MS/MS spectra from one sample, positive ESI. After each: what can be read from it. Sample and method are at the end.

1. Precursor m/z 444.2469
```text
  (230.1177 100) "C14H16NO2+"
  (244.1318 78)
  (147.0808 45) "C10H11O+"
  (70.0719 25)
  (213.0912 23) "C14H13O2+"
  (173.1331 20) "C13H17+"
  (130.0542 18)
  (86.1022 16)
  (185.1688 13)
  (227.1059 13) "C15H15O2+"
```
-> Ion C19H34N5O7+, likely [M+H]+ of C19H33N5O7; structure open. A better scan would help confirm this. Confidence 0.87. RT 1.3 min.

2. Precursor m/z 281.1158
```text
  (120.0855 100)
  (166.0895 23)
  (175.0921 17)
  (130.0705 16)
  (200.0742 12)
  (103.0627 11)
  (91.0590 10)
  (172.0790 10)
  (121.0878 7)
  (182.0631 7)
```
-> [M+H]+ of C13H16N2O5; probably Asp-Phe, NC(CC(=O)O)C(=O)NC(Cc1ccccc1)C(=O)O or a near isomer. RT 2.1 min.

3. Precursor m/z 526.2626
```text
  (227.1174 100) "C14H15N2O+"
  (110.0765 89)
  (526.2629 42) "C22H36N7O8+ precursor"
  (508.2527 18) "C22H34N7O7+ loss of H2O"
  (437.2157 15) "C19H29N6O6+ loss of C3H7NO2"
  (209.1069 14) "C14H13N2+"
  (228.1197 13)
  (86.1024 12)
  (187.0753 11) "C12H11O2+"
  (409.2213 10) "C18H29N6O5+ loss of C4H7NO3"
```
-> Tentatively CC(C)CC(NC(=O)CNC(=O)C(N)CCC(=O)O)C(=O)NC(Cc1cnc[nH]1)C(=O)NC(C)C(=O)O or a related isomer (C22H35N7O8, [M+H]+). A better scan would help confirm this. Confidence 0.51. RT 1.1 min.
Ranked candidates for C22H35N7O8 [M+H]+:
- CC(C)CC(NC(=O)CNC(=O)C(N)CCC(=O)O)C(=O)NC(Cc1cnc[nH]1)C(=O)NC(C)C(=O)O 0.22
- CCC(C)C(NC(=O)CNC(=O)C(N)CCC(=O)O)C(=O)NC(Cc1cnc[nH]1)C(=O)NC(C)C(=O)O (in silico) 0.03
- none of these 0.75

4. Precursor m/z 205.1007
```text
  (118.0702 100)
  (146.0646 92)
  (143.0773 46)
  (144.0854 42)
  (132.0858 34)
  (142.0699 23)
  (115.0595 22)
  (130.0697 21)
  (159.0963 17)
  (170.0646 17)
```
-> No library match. Ranked ion formulas (unconfirmed): C8H17N2O2S+ 0.89. If right, neutral C8H16N2O2S, [M+H]+. Under C8H17N2O2S+: main product ions: 170.0646 C8H12NOS+, 159.0963 C7H15N2S+, 146.0646 C6H12NOS+, 144.0854 C7H14NS+, 142.0699 C7H12NS+, 132.0858 C6H14NS+, 130.0697 C6H12NS+, 118.0702 C5H12NS+, 115.0595 C6H11S+. Neutral losses: H2O + NH3 to 170.0646, CH2O2 to 159.0963, C2H5NO2 to 130.0697. RT 1.2 min.

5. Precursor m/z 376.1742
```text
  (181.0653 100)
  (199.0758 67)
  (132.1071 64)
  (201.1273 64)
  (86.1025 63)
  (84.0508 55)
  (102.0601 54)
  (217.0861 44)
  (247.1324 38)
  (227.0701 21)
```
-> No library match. No confident formula. Neutral losses: C5H7NO3 to 247.1324. RT 2.0 min.

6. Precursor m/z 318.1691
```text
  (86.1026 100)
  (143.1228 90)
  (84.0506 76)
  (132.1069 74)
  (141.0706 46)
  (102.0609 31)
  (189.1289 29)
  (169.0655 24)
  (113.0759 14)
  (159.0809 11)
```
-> Tentative composition C13H24N3O6+. The call may need more than this one scan. Much of the strong signal is not assigned to this ion. RT 2.2 min.

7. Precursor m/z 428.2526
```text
  (244.1328 100)
  (147.0817 61) "C10H11O+"
  (227.1081 22) "C15H15O2+"
  (157.1382 21)
  (86.1024 18)
  (245.1348 17)
  (130.0545 15)
  (188.0745 12)
  (148.0835 11)
  (70.0734 9)
```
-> Tentative composition C19H34N5O6+. Confidence 0.62. RT 1.9 min.
Ranked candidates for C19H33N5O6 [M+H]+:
- CCC(C)C(NC(=O)C(C)N)C(=O)N1CCCC1C(=O)NC(CCC(N)=O)C(=O)O (in silico) 0.09
- CC(C)CC(NC(=O)C(C)N)C(=O)N1CCCC1C(=O)NC(CCC(N)=O)C(=O)O (in silico) 0.04
- none of these 0.87

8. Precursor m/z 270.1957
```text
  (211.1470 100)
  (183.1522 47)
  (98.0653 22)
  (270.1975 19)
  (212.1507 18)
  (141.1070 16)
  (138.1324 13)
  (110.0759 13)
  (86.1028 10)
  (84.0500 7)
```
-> Tentative composition C12H24N5O2+. A better scan would help confirm this. Much of the strong signal is not assigned to this ion. RT 1.7 min.

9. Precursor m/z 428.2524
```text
  (244.1327 100)
  (147.0821 47) "C10H11O+"
  (188.0752 29)
  (245.1347 17)
  (130.0546 16)
  (157.1386 12)
  (227.1054 12)
  (70.0725 10)
  (86.1012 10)
  (146.0643 9)
```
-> Tentative composition C19H34N5O6+. Confidence 0.62. RT 1.4 min.
Ranked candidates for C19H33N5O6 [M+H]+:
- CCC(C)C(NC(=O)C(C)N)C(=O)N1CCCC1C(=O)NC(CCC(N)=O)C(=O)O (in silico) 0.09
- CC(C)CC(NC(=O)C(C)N)C(=O)N1CCCC1C(=O)NC(CCC(N)=O)C(=O)O (in silico) 0.04
- none of these 0.87

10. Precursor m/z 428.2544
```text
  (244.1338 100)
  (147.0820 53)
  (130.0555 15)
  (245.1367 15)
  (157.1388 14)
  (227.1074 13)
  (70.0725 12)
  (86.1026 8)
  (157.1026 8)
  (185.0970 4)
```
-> Tentative composition C19H34N5O6+. Much of the strong signal is not assigned to this ion. RT 2.4 min.

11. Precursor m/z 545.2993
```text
  (215.1452 100) "C15H19O+"
  (230.1197 84) "C14H16NO2+"
  (316.1932 26) "C19H26NO3+"
  (119.0880 25)
  (331.1674 22)
  (216.1486 14)
  (195.0824 12)
  (231.1227 12)
  (202.1248 10) "C13H16NO+"
  (213.0936 10)
```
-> Ion C23H41N6O9+, likely [M+H]+ of C23H40N6O9; structure open. A better scan would help confirm this. Confidence 0.85. RT 2.5 min.
Ranked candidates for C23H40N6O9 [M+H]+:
- CC(C)C(NC(=O)C1CCCN1C(=O)C(NC(=O)C(CCC(N)=O)NC(=O)C(N)C(C)O)C(C)O)C(=O)O (in silico) 0.18
- none of these 0.82

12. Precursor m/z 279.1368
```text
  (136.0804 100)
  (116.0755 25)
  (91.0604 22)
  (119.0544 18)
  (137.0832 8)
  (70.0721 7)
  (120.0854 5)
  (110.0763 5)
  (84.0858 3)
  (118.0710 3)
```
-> Ion formula C14H19N2O4+; adduct and structure open. A better scan would help confirm this. Much of the strong signal is not assigned to this ion. RT 1.2 min.

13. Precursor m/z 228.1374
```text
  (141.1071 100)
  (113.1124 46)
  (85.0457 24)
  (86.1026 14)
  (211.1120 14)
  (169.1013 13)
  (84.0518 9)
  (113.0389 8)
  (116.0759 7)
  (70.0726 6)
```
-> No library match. No confident formula. Neutral losses: NH3 to 211.1120. Low-mass fragments fit 113.0389 C9H5+. RT 1.3 min.

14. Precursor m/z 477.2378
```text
  (229.1588 100) "C16H21O+"
  (157.1024 42) "C12H13+"
  (151.0678 40)
  (150.0600 34) "C5H12NO2S+"
  (188.0764 33)
  (168.0717 25)
  (214.0588 24)
  (249.0947 19)
  (217.0861 17) "C13H13O3+"
  (147.1176 16) "C11H15+"
```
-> Ion C20H37N4O7S+, likely [M+H]+ of C20H36N4O7S; structure open. A better scan would help confirm this. Confidence 0.83. RT 2.2 min.
Ranked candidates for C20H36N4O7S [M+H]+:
- CCC(C)C(NC(=O)C1CCCN1C(=O)C(CCS(C)=O)NC(=O)C(N)C(C)O)C(=O)O (in silico) 0.07
- CC(C)CC(NC(=O)C1CCCN1C(=O)C(CCS(C)=O)NC(=O)C(N)C(C)O)C(=O)O (in silico) 0.03
- none of these 0.90

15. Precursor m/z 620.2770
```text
  (540.0060 100)
  (259.0959 92)
  (197.1324 60) "C15H17+"
  (231.1011 53) "C14H15O3+"
  (148.0654 49)
  (241.0851 47) "C15H13O3+"
  (326.1734 42)
  (477.9901 40)
  (215.1432 39) "C15H19O+"
  (558.0160 37)
```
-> Ion C25H42N5O13+, likely [M+H]+ of C25H41N5O13; structure open. Class: Polypeptides. Confidence 0.96. RT 1.2 min.

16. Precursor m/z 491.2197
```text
  (229.1586 100) "C16H21O+"
  (182.0491 53) "C5H12NO4S+"
  (129.0712 51) "C10H9+"
  (258.1114 34)
  (147.0808 31) "C10H11O+"
  (240.1028 20)
  (171.0814 19) "C12H11O+"
  (217.0863 18) "C13H13O3+"
  (86.1030 17)
  (129.1074 17)
```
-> Ion C20H35N4O8S+, likely [M+H]+ of C20H34N4O8S; structure open. A better scan would help confirm this. Confidence 0.88. RT 1.6 min.

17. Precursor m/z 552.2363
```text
  (203.1089 100) "C13H15O2+"
  (136.0821 78)
  (159.0830 11)
  (204.1122 11)
  (137.0854 8)
  (187.0775 8) "C12H11O2+"
  (366.1723 6) "C22H24NO4+ loss of C2H10N4O6"
  (70.0728 6)
  (350.1414 3)
  (261.1305 2)
```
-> Tentative composition C24H34N5O10+. A better scan would help confirm this. Confidence 0.69. RT 2.6 min.
Ranked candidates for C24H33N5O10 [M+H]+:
- CC(NC(=O)C(N)CC(=O)O)C(=O)NC(Cc1ccc(O)cc1)C(=O)N1CCCC1C(=O)NC(CO)C(=O)O 0.34
- none of these 0.66

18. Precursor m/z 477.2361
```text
  (229.1593 100) "C16H21O+"
  (151.0679 51)
  (157.1011 50) "C12H13+"
  (150.0594 32) "C5H12NO2S+"
  (214.0572 32)
  (168.0701 29) "C5H14NO3S+"
  (217.0852 28) "C13H13O3+"
  (249.0926 22)
  (102.0596 17)
  (245.0797 16)
```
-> Ion C20H37N4O7S+, likely [M+H]+ of C20H36N4O7S; structure open. A better scan would help confirm this. Confidence 0.71. RT 1.7 min.

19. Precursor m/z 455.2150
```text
  (215.1434 100) "C15H19O+"
  (70.0721 17)
  (230.1185 17) "C14H16NO2+"
  (129.1073 16)
  (211.1117 15) "C15H15O+"
  (216.1458 14)
  (84.0502 9)
  (102.0611 8)
  (169.1386 7)
  (213.0903 7) "C14H13O2+"
```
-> Tentative composition C20H31N4O8+. The call may need more than this one scan. Confidence 0.59. RT 1.4 min.

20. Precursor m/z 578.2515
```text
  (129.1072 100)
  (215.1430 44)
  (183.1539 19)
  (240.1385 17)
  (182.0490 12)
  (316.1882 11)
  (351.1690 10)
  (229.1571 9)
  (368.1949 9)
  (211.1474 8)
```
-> Ion C23H40N5O10S+, likely [M+H]+ of C23H39N5O10S; structure open. Much of the strong signal is not assigned to this ion. RT 1.9 min.

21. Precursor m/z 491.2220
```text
  (229.1593 100) "C16H21O+"
  (182.0491 57) "C5H12NO4S+"
  (86.1024 22)
  (171.0804 21) "C12H11O+"
  (230.1629 17)
  (203.1070 15) "C13H15O2+"
  (231.1008 14) "C14H15O3+"
  (70.0724 13)
  (129.1082 13)
  (263.0739 12)
```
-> Ion C20H35N4O8S+, likely [M+H]+ of C20H34N4O8S; structure open. A better scan would help confirm this. Confidence 0.77. RT 2.2 min.

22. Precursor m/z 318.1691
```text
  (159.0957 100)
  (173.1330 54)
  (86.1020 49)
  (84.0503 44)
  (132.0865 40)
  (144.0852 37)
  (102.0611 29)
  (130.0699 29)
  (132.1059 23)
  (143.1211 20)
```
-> Tentative composition C13H24N3O6+. The call may need more than this one scan. Much of the strong signal is not assigned to this ion. RT 1.4 min.

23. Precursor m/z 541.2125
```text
  (541.2125 100) "C21H34N4NaO11+ precursor"
  (412.1710 51)
  (283.1301 17)
  (413.1754 13)
  (394.1614 12)
  (523.1967 7) "C21H32N4NaO10+ loss of H2O"
  (170.0472 7)
  (215.1440 7) "C15H19O+"
  (203.1088 6) "C13H15O2+"
  (230.1179 5)
```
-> Tentative composition C21H34N4NaO11+. Confidence 0.69. RT 1.7 min.

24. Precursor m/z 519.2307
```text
  (215.1427 100) "C15H19O+"
  (259.0956 72)
  (197.1322 35) "C15H17+"
  (241.0855 34) "C15H13O3+"
  (243.1368 27)
  (102.0603 25)
  (148.0650 17)
  (225.1277 16) "C16H17O+"
  (86.1027 16)
  (277.1069 16)
```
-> Ion C21H35N4O11+, likely [M+H]+ of C21H34N4O11; structure open. A better scan would help confirm this. Confidence 0.93. RT 1.3 min.
Ranked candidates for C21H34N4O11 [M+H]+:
- CC(C)CC(NC(=O)C(N)CCC(=O)O)C(=O)NC(CCC(=O)O)C(=O)NC(CCC(=O)O)C(=O)O (in silico) 0.13
- none of these 0.87

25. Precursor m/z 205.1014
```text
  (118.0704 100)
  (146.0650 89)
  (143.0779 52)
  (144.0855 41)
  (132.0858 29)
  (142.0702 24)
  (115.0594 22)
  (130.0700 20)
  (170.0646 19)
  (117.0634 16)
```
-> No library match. No confident formula. Neutral losses: H2O + NH3 to 170.0646, C2H5NO2 to 130.0700. RT 2.0 min.

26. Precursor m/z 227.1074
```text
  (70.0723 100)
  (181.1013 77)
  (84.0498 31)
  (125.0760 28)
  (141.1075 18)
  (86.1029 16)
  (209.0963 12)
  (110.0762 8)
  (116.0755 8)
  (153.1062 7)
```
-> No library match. No confident formula. Neutral losses: H2O to 209.0963, CH2O2 to 181.1013, C3H2O3 to 141.1075. RT 1.2 min.

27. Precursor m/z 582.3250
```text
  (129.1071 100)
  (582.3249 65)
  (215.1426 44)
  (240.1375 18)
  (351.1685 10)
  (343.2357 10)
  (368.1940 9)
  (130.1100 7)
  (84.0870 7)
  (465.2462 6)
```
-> Ion C26H44N7O8+, likely [M+H]+ of C26H43N7O8; structure open. RT 1.7 min.

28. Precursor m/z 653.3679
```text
  (653.3685 100) "C29H49N8O9+ precursor"
  (129.1084 99)
  (286.1815 57)
  (169.1396 30)
  (197.1342 27)
  (244.1356 25)
  (564.3199 24) "C26H42N7O7+ loss of C3H7NO2"
  (465.2522 17)
  (240.1395 15)
  (368.1995 14)
```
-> Ion C29H49N8O9+, likely [M+H]+ of C29H48N8O9; structure open. A better scan would help confirm this. Confidence 0.81. RT 2.5 min.
Ranked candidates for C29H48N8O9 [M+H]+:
- CC(NC(=O)C(NC(=O)C1CCCN1C(=O)C(CCCCN)NC(=O)C(CCC(N)=O)NC(=O)C1CCC(=O)N1)C(C)C)C(=O)O (in silico) 0.11
- none of these 0.89

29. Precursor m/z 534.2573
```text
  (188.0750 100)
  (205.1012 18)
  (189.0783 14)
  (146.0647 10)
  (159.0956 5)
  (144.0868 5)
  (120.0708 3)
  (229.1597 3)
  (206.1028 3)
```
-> Tentative composition C25H36N5O8+. A better scan would help confirm this. RT 2.1 min.

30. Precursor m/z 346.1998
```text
  (201.1272 100) "C14H17O+ loss of CH11N3O5"
  (183.1172 96) "C14H15+ loss of CH13N3O6"
  (102.0605 35)
  (72.0874 28)
  (156.1067 28)
  (84.0504 28)
  (138.0957 25)
  (217.1592 10)
  (184.1197 9)
  (118.0915 8)
```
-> Tentative composition C15H28N3O6+. The call may need more than this one scan. Confidence 0.58. RT 1.8 min.
Ranked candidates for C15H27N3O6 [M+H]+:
- Leu-Val-Asp, CC(C)CC(N)C(=O)NC(C(=O)NC(CC(=O)O)C(=O)O)C(C)C 0.21
- Ile-Val-Asp, CCC(C)C(N)C(=O)NC(C(=O)NC(CC(=O)O)C(=O)O)C(C)C 0.05
- none of these 0.74

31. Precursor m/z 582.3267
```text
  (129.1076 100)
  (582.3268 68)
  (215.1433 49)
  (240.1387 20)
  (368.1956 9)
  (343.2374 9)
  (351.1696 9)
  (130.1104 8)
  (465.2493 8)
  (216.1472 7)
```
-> Ion C26H44N7O8+, likely [M+H]+ of C26H43N7O8; structure open. RT 2.3 min.

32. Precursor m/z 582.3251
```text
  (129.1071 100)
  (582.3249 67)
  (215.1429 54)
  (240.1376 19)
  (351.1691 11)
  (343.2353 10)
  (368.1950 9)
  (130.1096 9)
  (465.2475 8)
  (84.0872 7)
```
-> Ion C26H44N7O8+, likely [M+H]+ of C26H43N7O8; structure open. RT 1.2 min.

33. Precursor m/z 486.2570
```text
  (245.1167 100) "C15H17O3+"
  (131.1229 28)
  (86.1024 20)
  (246.1206 13)
  (242.1533 10) "C16H20NO+"
  (70.0721 9)
  (244.1689 9) "C16H22NO+"
  (208.1007 8)
  (225.1266 7) "C16H17O+"
  (129.1081 6)
```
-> Tentative composition C21H36N5O8+. Confidence 0.54. RT 1.2 min.

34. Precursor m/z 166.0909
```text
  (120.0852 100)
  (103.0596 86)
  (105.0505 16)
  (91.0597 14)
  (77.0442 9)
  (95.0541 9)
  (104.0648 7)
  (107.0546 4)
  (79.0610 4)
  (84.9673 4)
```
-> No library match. No confident formula. Neutral losses: CH2O2 to 120.0852, C2H5NO2 to 91.0597. RT 1.5 min.

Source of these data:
Organism or sample type: Staphylococcus aureus
MS platform: maXis
Preparation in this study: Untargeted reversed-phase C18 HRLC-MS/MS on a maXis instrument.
Medium: RPMI
Method: RP-C18 untargeted LC-MS/MS, maXis
Data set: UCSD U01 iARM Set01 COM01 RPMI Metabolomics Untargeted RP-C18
